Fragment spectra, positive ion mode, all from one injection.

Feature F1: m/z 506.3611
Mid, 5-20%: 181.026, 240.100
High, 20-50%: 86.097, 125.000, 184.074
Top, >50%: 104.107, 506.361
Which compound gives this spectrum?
A weak lead: LPC O-18:2, C26H52NO6P, [M+H]+. tR 7.8 min.
Peak formulas, by exact mass: 506.361 C26H53NO6P+ (precursor); 240.100 C8H19NO5P+; 184.074 C5H15NO4P+; 181.026 C5H10O5P+; 125.000 C2H6O4P+; 104.107 C5H14NO+; 86.097 C5H12N+

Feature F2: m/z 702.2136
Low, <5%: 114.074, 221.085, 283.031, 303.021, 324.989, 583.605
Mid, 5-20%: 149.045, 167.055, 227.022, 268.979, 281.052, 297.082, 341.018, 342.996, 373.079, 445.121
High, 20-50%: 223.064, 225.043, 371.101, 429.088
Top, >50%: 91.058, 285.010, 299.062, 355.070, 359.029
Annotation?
Reads as siloxane background ion. tR 7.8 min.

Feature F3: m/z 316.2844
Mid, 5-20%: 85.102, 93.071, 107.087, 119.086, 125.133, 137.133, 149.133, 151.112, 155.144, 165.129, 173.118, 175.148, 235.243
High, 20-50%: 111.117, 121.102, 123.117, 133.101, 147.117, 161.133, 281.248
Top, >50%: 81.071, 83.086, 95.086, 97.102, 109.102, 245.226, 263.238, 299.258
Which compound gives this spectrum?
Tentatively FA 18:1+1O, CCCCCCCCC1OC1CCCCCCCC(=O)O (C18H34O3, [M+NH4]+). tR 8.1 min.
Peak formulas, by exact mass: 299.258 C18H35O3+; 281.248 C18H33O2+; 263.238 C18H31O+; 245.226 C18H29+; 235.243 C17H31+; 173.118 C9H17O3+; 165.129 C11H17O+; 161.133 C12H17+; 155.144 C10H19O+; 151.112 C10H15O+; 149.133 C11H17+; 147.117 C11H15+; 137.133 C10H17+; 133.101 C10H13+; 125.133 C9H17+; 123.117 C9H15+; 121.102 C9H13+; 119.086 C9H11+; 111.117 C8H15+; 109.102 C8H13+; 107.087 C8H11+; 97.102 C7H13+; 95.086 C7H11+; 93.071 C7H9+; 85.102 C6H13+; 83.086 C6H11+; 81.071 C6H9+
Ranked candidates for C18H34O3 [M+NH4]+: 0.50 FA 18:1+1O, CCCCCCCCC1OC1CCCCCCCC(=O)O; 0.50 something else

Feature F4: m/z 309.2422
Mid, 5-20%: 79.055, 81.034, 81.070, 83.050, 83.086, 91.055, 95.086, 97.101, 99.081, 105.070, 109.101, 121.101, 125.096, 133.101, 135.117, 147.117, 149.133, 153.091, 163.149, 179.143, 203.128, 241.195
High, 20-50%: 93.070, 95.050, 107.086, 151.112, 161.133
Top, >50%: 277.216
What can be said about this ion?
Likely the lipid FA 18:3;O methyl ester (C19H32O3, [M+H]+). tR 8.2 min.
Peak formulas, by exact mass: 277.216 C18H29O2+; 241.195 C18H25+; 179.143 C12H19O+; 163.149 C12H19+; 161.133 C12H17+; 153.091 C9H13O2+; 151.112 C10H15O+; 149.133 C11H17+; 147.117 C11H15+; 135.117 C10H15+; 133.101 C10H13+; 125.096 C8H13O+; 121.101 C9H13+; 109.101 C8H13+; 107.086 C8H11+; 105.070 C8H9+; 99.081 C6H11O+; 97.101 C7H13+; 95.086 C7H11+; 95.050 C6H7O+; 93.070 C7H9+; 91.055 C7H7+; 83.086 C6H11+; 83.050 C5H7O+; 81.070 C6H9+; 81.034 C5H5O+; 79.055 C6H7+

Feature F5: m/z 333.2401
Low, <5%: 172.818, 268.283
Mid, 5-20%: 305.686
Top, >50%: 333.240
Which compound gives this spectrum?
Composition C19H34NaO3+; not identified further. Another ion of the same compound would help confirm this. tR 8.4 min.

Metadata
Organism or sample type: Mus musculus
Mass spectrometer: Q Exactive
This injection: extract: methanol-water (4:1); time: day 33; treatment: iron-enriched diet (0.6% Fe); material: feces; health: healthy; method: C18 reverse phase, positive ESI, Q Exactive
Data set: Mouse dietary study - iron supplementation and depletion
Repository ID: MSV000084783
